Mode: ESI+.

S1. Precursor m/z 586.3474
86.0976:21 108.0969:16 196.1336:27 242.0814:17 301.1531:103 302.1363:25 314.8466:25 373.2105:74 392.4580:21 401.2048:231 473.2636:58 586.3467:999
Ranked ion formulas (unconfirmed): C30H49N3NaO7+, score 0.26. Retention 6.9 min.

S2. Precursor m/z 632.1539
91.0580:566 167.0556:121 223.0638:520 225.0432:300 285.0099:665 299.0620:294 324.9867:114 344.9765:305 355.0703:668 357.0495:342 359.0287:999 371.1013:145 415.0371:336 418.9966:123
Likely siloxane background ion. Retention 7.3 min.

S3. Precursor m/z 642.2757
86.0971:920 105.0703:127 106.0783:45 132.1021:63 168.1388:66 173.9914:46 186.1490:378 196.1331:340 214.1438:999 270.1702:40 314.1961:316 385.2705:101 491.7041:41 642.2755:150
Low-mass fragments fit 168.1388 C10H18NO+, 105.0703 C8H9+, 86.0971 C5H12N+. Possible markers: 86.0971 (leucine or isoleucine immonium). Retention 7.5 min.

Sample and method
Species: Stachytarpheta cayennensis
Acquired on: Q Exactive
Latitude and longitude as deposited: 21.64 N, 158.07 W
Material: plant
Extract: methanol-water (4:1)
Method: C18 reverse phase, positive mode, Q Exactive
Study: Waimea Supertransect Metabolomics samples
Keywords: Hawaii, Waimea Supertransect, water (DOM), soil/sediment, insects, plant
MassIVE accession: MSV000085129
